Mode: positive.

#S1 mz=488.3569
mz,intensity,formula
471.330,100,C26H47O7+ loss of NH3
488.355,67,C26H50NO7+ (precursor)
359.209,31,
472.331,18,
277.214,11,
177.108,9,
233.192,9,
133.083,9,
165.088,7,
121.062,7,
89.060,6,
209.116,6,C12H17O3+
360.209,6,
321.240,5,
473.339,5,
278.217,4,
265.161,2,
361.208,2,
Assignment: Likely CC(C)(C)CC(C)(C)c1ccc(OCCOCCOCCOCCOCCOCCO)cc1 (C26H46O7, [M+NH4]+). Likely class: Benzene and substituted derivatives. A better scan would help confirm this. tR 10.5 min.
Structure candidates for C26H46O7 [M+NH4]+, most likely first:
73% CC(C)(C)CC(C)(C)c1ccc(OCCOCCOCCOCCOCCOCCO)cc1
27% something else

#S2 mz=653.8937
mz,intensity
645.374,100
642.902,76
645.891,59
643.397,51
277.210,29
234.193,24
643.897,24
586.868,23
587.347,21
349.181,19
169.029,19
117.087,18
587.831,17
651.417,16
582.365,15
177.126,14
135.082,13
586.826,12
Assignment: Unassigned. tR 10.8 min.

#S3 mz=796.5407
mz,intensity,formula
796.543,100,C40H78NO14+ (precursor)
89.059,10,C4H9O2+
233.188,10,C16H25O+
277.213,8,C18H29O2+
779.511,7,C40H75O14+ loss of NH3
121.065,6,C8H9O+
780.509,5,C39H74NO14+ loss of CH4
133.088,4,
321.241,4,C20H33O3+
147.083,3,
234.181,3,
87.040,3,
730.397,3,
177.114,3,
213.099,2,
149.104,2,
175.110,2,C12H15O+
283.220,2,
Assignment: Ion formula probably C40H78NO14+. A better scan would help confirm this. tR 10.5 min.
Structure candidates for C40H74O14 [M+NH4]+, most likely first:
11% Triton X-100.13, CC(C)(C)CC(C)(C)c1ccc(OCCOCCOCCOCCOCCOCCOCCOCCOCCOCCOCCOCCOCCO)cc1
8% CCCCCCCCc1ccc(OCCOCCOCCOCCOCCOCCOCCOCCOCCOCCOCCOCCOCCO)cc1
81% something else

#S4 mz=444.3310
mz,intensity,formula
427.304,100,C24H43O6+ loss of NH3
315.178,64,C16H27O6+
444.335,38,C24H46NO6+ (precursor)
428.307,16,
277.212,16,
133.084,15,
233.189,13,C16H25O+
121.064,12,C8H9O+
316.187,10,
209.118,8,
89.056,5,
177.113,5,
165.090,5,C10H13O2+
147.080,5,C10H11O+
90.068,4,
254.143,4,
311.184,3,
429.305,3,
Assignment: [M+NH4]+ of C24H42O6; a weak lead is CC(C)(C)CC(C)(C)c1ccc(OCCOCCOCCOCCOCCO)cc1 or something close to it. tR 10.5 min.
Structure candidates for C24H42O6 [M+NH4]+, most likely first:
41% CC(C)(C)CC(C)(C)c1ccc(OCCOCCOCCOCCOCCO)cc1
59% something else

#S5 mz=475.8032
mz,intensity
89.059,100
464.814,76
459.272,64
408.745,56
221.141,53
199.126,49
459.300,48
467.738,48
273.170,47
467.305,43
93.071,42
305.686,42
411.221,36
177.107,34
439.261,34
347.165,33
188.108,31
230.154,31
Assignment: Small ions: 93.071 C7H9+, 89.059 C4H9O2+. Possible markers: 89.059 (polyethylene glycol unit). tR 10.8 min.

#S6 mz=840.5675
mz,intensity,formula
840.569,100,C42H82NO15+ (precursor)
89.059,29,C4H9O2+
277.214,23,C18H29O2+
233.188,20,C16H25O+
133.085,11,C6H13O3+
234.188,7,
304.136,6,C13H22NO7+
117.093,6,
824.541,6,C41H78NO15+ loss of CH4
670.427,5,
147.081,5,C10H11O+
498.866,5,
773.453,5,
278.219,4,
155.068,4,C8H11O3+
115.051,4,
825.541,4,
178.112,4,
Assignment: Ion formula C42H82NO15+; adduct and structure open. A better scan would help confirm this. tR 10.5 min.

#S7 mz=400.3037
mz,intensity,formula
271.153,100,C14H23O5+
383.274,30,
272.154,19,
121.063,18,C8H9O+
165.094,17,
400.304,13,C22H42NO5+ (precursor)
233.187,11,
384.283,11,
277.202,8,C14H29O5+
89.060,6,
133.083,6,
237.146,6,
353.245,6,
209.115,5,C12H17O3+
91.064,5,
134.964,4,
128.953,4,
177.113,3,
Assignment: Ion formula C22H42NO5+; adduct and structure open. A better scan would help confirm this. tR 10.5 min.

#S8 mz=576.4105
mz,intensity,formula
576.410,100,C30H58NO9+ (precursor)
559.382,44,C30H55O9+ loss of NH3
560.386,18,
277.214,13,C18H29O2+ (piece *CCOCCOc1ccc(C(C)(C)CC(C)(C)C)cc1)
133.086,10,C6H13O3+ (piece *CCOCCOCCO)
233.187,9,C16H25O+ (piece *CCOc1ccc(C(C)(C)CC(C)(C)C)cc1)
89.059,8,C4H9O2+ (piece *CCOCCO)
447.257,8,C22H39O9+ (piece *c1ccc(OCCOCCOCCOCCOCCOCCOCCOCCO)cc1)
177.112,6,C8H17O4+ (piece *CCOCCOCCOCCO)
121.062,5,
561.388,4,
165.090,4,C10H13O2+
147.078,2,C10H11O+
221.137,2,C10H21O5+ (piece *CCOCCOCCOCCOCCO)
278.218,2,
321.239,2,
448.266,2,
209.117,2,
Assignment: Likely Anapoe-X-114, CC(C)(C)CC(C)(C)c1ccc(OCCOCCOCCOCCOCCOCCOCCOCCO)cc1 (C30H54O9, [M+NH4]+). tR 10.9 min.
Structure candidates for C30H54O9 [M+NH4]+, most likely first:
75% Anapoe-X-114, CC(C)(C)CC(C)(C)c1ccc(OCCOCCOCCOCCOCCOCCOCCOCCO)cc1
4% CCCCCCCCc1ccc(OCCOCCOCCOCCOCCOCCOCCOCCO)cc1
21% something else

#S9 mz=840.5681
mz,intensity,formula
840.565,100,C42H82NO15+ (precursor)
277.215,16,C18H29O2+
233.187,13,C16H25O+
823.541,12,C42H79O15+ loss of NH3
89.057,10,
133.085,8,C6H13O3+
131.070,6,C6H11O3+
165.089,5,C10H13O2+
150.064,5,
825.535,5,
159.094,5,
90.059,5,
824.533,4,C41H78NO15+ loss of CH4
760.842,4,
151.062,4,
159.119,4,
742.372,4,
77.037,4,C6H5+
Assignment: Ion formula C42H82NO15+; adduct and structure open. A better scan would help confirm this. tR 10.5 min.

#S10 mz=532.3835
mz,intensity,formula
532.383,100,C28H54NO8+ (precursor)
515.357,69,C28H51O8+ loss of NH3
516.361,29,
133.084,20,
233.188,19,C16H25O+ (piece *CCOc1ccc(C(C)(C)CC(C)(C)C)cc1)
403.229,19,C20H35O8+ (piece *c1ccc(OCCOCCOCCOCCOCCOCCOCCO)cc1)
277.216,12,C18H29O2+ (piece *CCOCCOc1ccc(C(C)(C)CC(C)(C)C)cc1)
165.090,9,C10H13O2+
89.059,9,
321.240,6,
177.106,6,
234.191,6,
121.064,5,C8H9O+
517.362,5,
149.094,4,C10H13O+
209.118,3,
278.213,3,C17H28NO2+
147.081,3,C10H11O+
Assignment: Likely CC(C)(C)CC(C)(C)c1ccc(OCCOCCOCCOCCOCCOCCOCCO)cc1 (C28H50O8, [M+NH4]+). tR 10.9 min.
Structure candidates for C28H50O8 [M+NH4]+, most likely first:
75% CC(C)(C)CC(C)(C)c1ccc(OCCOCCOCCOCCOCCOCCOCCO)cc1
4% CCCCCC(C)(C)c1ccc(OCCOCCOCCOCCOCCOCCOCCO)cc1
21% something else

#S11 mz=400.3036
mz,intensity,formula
271.152,100,C14H23O5+
383.283,37,
272.155,21,
165.087,14,
209.116,13,C12H17O3+
89.061,9,
272.189,7,
400.302,7,C22H42NO5+ (precursor)
384.280,6,
122.064,6,
282.927,4,
133.085,4,
177.115,4,
191.087,3,
395.725,3,
103.039,3,
308.062,3,
364.265,3,
Assignment: Ion formula probably C22H42NO5+. tR 10.6 min.

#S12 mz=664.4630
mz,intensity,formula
664.464,100,C34H66NO11+ (precursor)
647.438,20,C34H63O11+ loss of NH3
277.216,14,C18H29O2+
89.059,12,C4H9O2+
233.188,12,C16H25O+
648.437,10,
133.084,10,
177.112,5,C8H17O4+
234.191,4,
278.219,3,
649.439,3,
165.089,3,
121.065,3,C8H9O+
147.073,3,
321.241,2,C20H33O3+
150.065,2,
297.168,2,C16H25O5+
535.309,2,C26H47O11+
Assignment: Tentatively Oxtoxynol-10, CC(C)(C)CC(C)(C)c1ccc(OCCOCCOCCOCCOCCOCCOCCOCCOCCOCCO)cc1 (C34H62O11, [M+NH4]+). tR 10.9 min.
Structure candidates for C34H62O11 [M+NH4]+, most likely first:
59% Oxtoxynol-10, CC(C)(C)CC(C)(C)c1ccc(OCCOCCOCCOCCOCCOCCOCCOCCOCCOCCO)cc1
10% CCCCCCCCc1ccc(OCCOCCOCCOCCOCCOCCOCCOCCOCCOCCO)cc1
4% CCCCCC(C)(C)c1ccc(OCCOCCOCCOCCOCCOCCOCCOCCOCCOCCO)cc1
27% something else

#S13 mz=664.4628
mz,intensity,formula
664.463,100,C34H66NO11+ (precursor)
647.436,19,C34H63O11+ loss of NH3
233.189,16,C16H25O+
277.216,15,C18H29O2+
648.440,14,
133.085,13,C6H13O3+
89.059,12,C4H9O2+
177.112,7,C8H17O4+
165.089,4,
121.063,4,C8H9O+
278.216,3,
535.309,3,C26H47O11+
495.267,3,
147.076,3,
649.436,3,
234.197,2,
321.240,2,C20H33O3+
87.044,2,C4H7O2+
Assignment: Tentatively Oxtoxynol-10, CC(C)(C)CC(C)(C)c1ccc(OCCOCCOCCOCCOCCOCCOCCOCCOCCOCCO)cc1 (C34H62O11, [M+NH4]+). tR 10.9 min.
Structure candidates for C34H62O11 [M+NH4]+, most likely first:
59% Oxtoxynol-10, CC(C)(C)CC(C)(C)c1ccc(OCCOCCOCCOCCOCCOCCOCCOCCOCCOCCO)cc1
10% CCCCCCCCc1ccc(OCCOCCOCCOCCOCCOCCOCCOCCOCCOCCO)cc1
4% CCCCCC(C)(C)c1ccc(OCCOCCOCCOCCOCCOCCOCCOCCOCCOCCO)cc1
27% something else

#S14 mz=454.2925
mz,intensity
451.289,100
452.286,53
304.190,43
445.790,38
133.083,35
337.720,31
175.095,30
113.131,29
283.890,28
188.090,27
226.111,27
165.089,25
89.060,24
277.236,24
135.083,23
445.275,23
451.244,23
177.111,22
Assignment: Small ions: 113.131 C8H17+, 89.060 C4H9O2+. Possible markers: 89.060 (polyethylene glycol unit). tR 10.7 min.

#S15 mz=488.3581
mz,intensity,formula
471.332,100,C26H47O7+ loss of NH3
488.360,92,C26H50NO7+ (precursor)
359.206,40,C18H31O7+ (piece *c1ccc(OCCOCCOCCOCCOCCOCCO)cc1)
472.335,24,
133.085,13,
277.214,12,
121.062,12,
147.078,11,
473.325,10,
360.206,9,
233.189,8,C16H25O+ (piece *CCOc1ccc(C(C)(C)CC(C)(C)C)cc1)
89.060,7,
234.193,6,
209.119,6,
165.097,6,
221.139,4,
208.136,4,
93.069,4,C7H9+
Assignment: Likely CC(C)(C)CC(C)(C)c1ccc(OCCOCCOCCOCCOCCOCCO)cc1 (C26H46O7, [M+NH4]+). tR 10.5 min.
Structure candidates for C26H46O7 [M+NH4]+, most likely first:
74% CC(C)(C)CC(C)(C)c1ccc(OCCOCCOCCOCCOCCOCCO)cc1
26% something else

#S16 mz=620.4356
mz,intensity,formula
620.435,100,C32H62NO10+ (precursor)
603.408,29,C32H59O10+ loss of NH3
604.414,9,
133.086,8,C6H13O3+
233.187,7,
277.215,7,C18H29O2+
89.058,6,C4H9O2+
177.111,4,C8H17O4+
121.063,4,C8H9O+
165.090,3,C10H13O2+
491.283,3,C24H43O10+
321.241,3,C20H33O3+
147.080,2,C10H11O+
221.137,2,C10H21O5+
234.191,2,
209.114,2,
87.042,2,
605.417,1,
Assignment: Tentatively Igepal CA, CC(C)(C)CC(C)(C)c1ccc(OCCOCCOCCOCCOCCOCCOCCOCCOCCO)cc1 (C32H58O10, [M+NH4]+). tR 10.8 min.
Structure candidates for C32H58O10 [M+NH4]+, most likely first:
59% Igepal CA, CC(C)(C)CC(C)(C)c1ccc(OCCOCCOCCOCCOCCOCCOCCOCCOCCO)cc1
13% CCCCCCCCc1ccc(OCCOCCOCCOCCOCCOCCOCCOCCOCCO)cc1
28% something else

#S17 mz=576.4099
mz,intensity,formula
576.410,100,C30H58NO9+ (precursor)
559.384,51,C30H55O9+ loss of NH3
277.215,16,C18H29O2+ (piece *CCOCCOc1ccc(C(C)(C)CC(C)(C)C)cc1)
133.084,16,
560.385,15,
233.185,14,
89.058,8,C4H9O2+ (piece *CCOCCO)
121.064,8,C8H9O+
177.112,7,C8H17O4+ (piece *CCOCCOCCOCCO)
447.259,6,C22H39O9+ (piece *c1ccc(OCCOCCOCCOCCOCCOCCOCCOCCO)cc1)
221.137,4,C10H21O5+ (piece *CCOCCOCCOCCOCCO)
209.113,3,
448.254,3,C21H38NO9+
165.090,3,C10H13O2+
561.385,3,
234.193,3,
321.242,2,
134.088,2,
Assignment: Likely Anapoe-X-114, CC(C)(C)CC(C)(C)c1ccc(OCCOCCOCCOCCOCCOCCOCCOCCO)cc1 (C30H54O9, [M+NH4]+). Likely class: Benzene and substituted derivatives. tR 10.9 min.
Structure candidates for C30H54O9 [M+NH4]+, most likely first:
74% Anapoe-X-114, CC(C)(C)CC(C)(C)c1ccc(OCCOCCOCCOCCOCCOCCOCCOCCO)cc1
4% CCCCCCCCc1ccc(OCCOCCOCCOCCOCCOCCOCCOCCO)cc1
22% something else

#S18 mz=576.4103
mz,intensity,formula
576.409,100,C30H58NO9+ (precursor)
559.382,41,C30H55O9+ loss of NH3
277.215,15,C18H29O2+ (piece *CCOCCOc1ccc(C(C)(C)CC(C)(C)C)cc1)
89.059,14,C4H9O2+ (piece *CCOCCO)
560.386,13,
233.187,13,C16H25O+ (piece *CCOc1ccc(C(C)(C)CC(C)(C)C)cc1)
447.254,11,C22H39O9+ (piece *c1ccc(OCCOCCOCCOCCOCCOCCOCCOCCO)cc1)
165.088,9,
133.085,7,C6H13O3+ (piece *CCOCCOCCO)
121.062,6,
177.111,6,C8H17O4+ (piece *CCOCCOCCOCCO)
278.218,5,
234.191,4,
561.386,3,
259.202,2,C18H27O+
321.241,2,
209.112,2,
147.076,2,
Assignment: Likely Anapoe-X-114, CC(C)(C)CC(C)(C)c1ccc(OCCOCCOCCOCCOCCOCCOCCOCCO)cc1 (C30H54O9, [M+NH4]+). Likely class: Benzene and substituted derivatives. tR 10.9 min.
Structure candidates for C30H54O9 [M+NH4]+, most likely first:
74% Anapoe-X-114, CC(C)(C)CC(C)(C)c1ccc(OCCOCCOCCOCCOCCOCCOCCOCCO)cc1
4% CCCCCCCCc1ccc(OCCOCCOCCOCCOCCOCCOCCOCCO)cc1
22% something else

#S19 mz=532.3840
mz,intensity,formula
532.385,100,C28H54NO8+ (precursor)
515.359,82,C28H51O8+ loss of NH3
89.060,19,
133.084,19,
277.214,19,C18H29O2+ (piece *CCOCCOc1ccc(C(C)(C)CC(C)(C)C)cc1)
516.360,16,
233.188,15,C16H25O+ (piece *CCOc1ccc(C(C)(C)CC(C)(C)C)cc1)
177.111,11,
403.235,10,C20H35O8+ (piece *c1ccc(OCCOCCOCCOCCOCCOCCOCCO)cc1)
121.064,8,C8H9O+
321.244,7,
165.088,5,
234.190,5,
147.081,4,C10H11O+
404.236,4,
471.335,3,
221.130,3,
315.179,3,
Assignment: Likely CC(C)(C)CC(C)(C)c1ccc(OCCOCCOCCOCCOCCOCCOCCO)cc1 (C28H50O8, [M+NH4]+). Likely class: Benzene and substituted derivatives. tR 10.9 min.
Structure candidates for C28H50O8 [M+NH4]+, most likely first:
75% CC(C)(C)CC(C)(C)c1ccc(OCCOCCOCCOCCOCCOCCOCCO)cc1
4% CCCCCC(C)(C)c1ccc(OCCOCCOCCOCCOCCOCCOCCO)cc1
21% something else

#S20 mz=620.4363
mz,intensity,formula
620.436,100,C32H62NO10+ (precursor)
603.409,21,C32H59O10+ loss of NH3
277.215,11,C18H29O2+
604.415,9,
233.189,7,C16H25O+
133.084,5,C6H13O3+
89.059,5,C4H9O2+
165.089,3,
491.286,3,C24H43O10+
177.111,3,C8H17O4+
121.066,3,C8H9O+
605.418,2,
278.221,2,
147.079,1,C10H11O+
321.241,1,C20H33O3+
209.118,1,
234.200,1,
221.138,1,C10H21O5+
Assignment: Tentatively Igepal CA, CC(C)(C)CC(C)(C)c1ccc(OCCOCCOCCOCCOCCOCCOCCOCCOCCO)cc1 (C32H58O10, [M+NH4]+). Likely class: Benzene and substituted derivatives. tR 10.9 min.
Structure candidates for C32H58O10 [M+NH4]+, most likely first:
58% Igepal CA, CC(C)(C)CC(C)(C)c1ccc(OCCOCCOCCOCCOCCOCCOCCOCCOCCO)cc1
13% CCCCCCCCc1ccc(OCCOCCOCCOCCOCCOCCOCCOCCOCCO)cc1
29% something else

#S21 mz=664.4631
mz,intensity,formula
664.463,100,C34H66NO11+ (precursor)
647.438,22,C34H63O11+ loss of NH3
233.188,14,C16H25O+
133.084,13,C6H13O3+
89.059,10,C4H9O2+
277.214,10,C18H29O2+
648.437,9,
121.063,5,C8H9O+
177.112,5,C8H17O4+
278.217,4,
165.086,4,
147.080,4,C10H11O+
221.136,3,C10H21O5+
234.191,3,
259.207,2,C18H27O+
321.241,2,C20H33O3+
662.450,2,
535.310,2,C26H47O11+
Assignment: Tentatively Oxtoxynol-10, CC(C)(C)CC(C)(C)c1ccc(OCCOCCOCCOCCOCCOCCOCCOCCOCCOCCO)cc1 (C34H62O11, [M+NH4]+). tR 10.9 min.
Structure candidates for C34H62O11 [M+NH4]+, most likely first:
59% Oxtoxynol-10, CC(C)(C)CC(C)(C)c1ccc(OCCOCCOCCOCCOCCOCCOCCOCCOCCOCCO)cc1
10% CCCCCCCCc1ccc(OCCOCCOCCOCCOCCOCCOCCOCCOCCOCCO)cc1
4% CCCCCC(C)(C)c1ccc(OCCOCCOCCOCCOCCOCCOCCOCCOCCOCCO)cc1
27% something else

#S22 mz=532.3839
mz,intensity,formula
532.385,100,C28H54NO8+ (precursor)
515.357,78,C28H51O8+ loss of NH3
516.365,24,
89.059,21,
403.232,21,C20H35O8+ (piece *c1ccc(OCCOCCOCCOCCOCCOCCOCCO)cc1)
133.086,17,
233.188,12,C16H25O+ (piece *CCOc1ccc(C(C)(C)CC(C)(C)C)cc1)
277.215,11,C18H29O2+ (piece *CCOCCOc1ccc(C(C)(C)CC(C)(C)C)cc1)
121.062,8,
165.090,7,C10H13O2+
177.110,7,
278.214,5,
147.082,5,
221.136,3,
404.227,3,C19H34NO8+
427.311,3,
365.264,3,
149.096,3,
Assignment: Likely CC(C)(C)CC(C)(C)c1ccc(OCCOCCOCCOCCOCCOCCOCCO)cc1 (C28H50O8, [M+NH4]+). Likely class: Benzene and substituted derivatives. tR 10.9 min.
Structure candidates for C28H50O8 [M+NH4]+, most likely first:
75% CC(C)(C)CC(C)(C)c1ccc(OCCOCCOCCOCCOCCOCCOCCO)cc1
4% CCCCCC(C)(C)c1ccc(OCCOCCOCCOCCOCCOCCOCCO)cc1
21% something else

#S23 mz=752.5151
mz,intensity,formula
752.514,100,C38H74NO13+ (precursor)
133.085,19,C6H13O3+
233.189,18,C16H25O+
735.492,14,C38H71O13+ loss of NH3
277.211,12,
89.060,9,C4H9O2+
736.492,8,
121.065,5,C8H9O+
87.041,5,
737.499,5,
749.537,4,
278.217,3,
177.104,2,
177.127,2,C12H17O+
211.132,2,C12H19O3+
234.191,2,
321.244,2,
750.527,2,
Assignment: Likely formula C38H70O13 ([M+NH4]+, ion C38H74NO13+). tR 10.5 min.
Structure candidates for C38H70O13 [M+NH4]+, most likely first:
51% CC(C)(C)CC(C)(C)c1ccc(OCCOCCOCCOCCOCCOCCOCCOCCOCCOCCOCCOCCO)cc1
15% CCCCCCCCc1ccc(OCCOCCOCCOCCOCCOCCOCCOCCOCCOCCOCCOCCO)cc1
34% something else

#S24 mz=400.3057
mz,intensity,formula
271.152,100,C14H23O5+
383.278,41,C22H39O5+ loss of NH3
133.084,13,
272.156,12,
400.303,11,C22H42NO5+ (precursor)
384.245,9,
165.089,8,C10H13O2+
233.200,8,
277.216,8,
121.063,5,C8H9O+
227.126,5,C12H19O4+
384.280,5,
134.148,5,
221.135,5,
100.076,4,
271.121,4,
352.681,4,
89.060,4,
Assignment: Tentatively Triton X-45(n=4), CC(C)(C)CC(C)(C)c1ccc(OCCOCCOCCOCCO)cc1 (C22H38O5, [M+NH4]+). tR 10.5 min.
Structure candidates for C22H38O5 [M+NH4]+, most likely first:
54% Triton X-45(n=4), CC(C)(C)CC(C)(C)c1ccc(OCCOCCOCCOCCO)cc1
46% something else

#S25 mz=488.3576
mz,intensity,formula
471.331,100,C26H47O7+ loss of NH3
488.358,97,C26H50NO7+ (precursor)
359.205,50,C18H31O7+ (piece *c1ccc(OCCOCCOCCOCCOCCOCCO)cc1)
472.334,31,
121.064,14,C8H9O+
277.213,13,
165.089,13,
177.110,12,
133.085,12,
233.187,10,C16H25O+ (piece *CCOc1ccc(C(C)(C)CC(C)(C)C)cc1)
360.210,10,
89.060,9,
473.335,8,
321.237,6,
253.138,4,
278.220,4,
147.077,4,
134.088,3,
Assignment: Likely CC(C)(C)CC(C)(C)c1ccc(OCCOCCOCCOCCOCCOCCO)cc1 (C26H46O7, [M+NH4]+). tR 10.5 min.
Structure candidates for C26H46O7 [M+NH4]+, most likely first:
75% CC(C)(C)CC(C)(C)c1ccc(OCCOCCOCCOCCOCCOCCO)cc1
25% something else

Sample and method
MS platform: maXis 4G
Run details: run type: blank
Title: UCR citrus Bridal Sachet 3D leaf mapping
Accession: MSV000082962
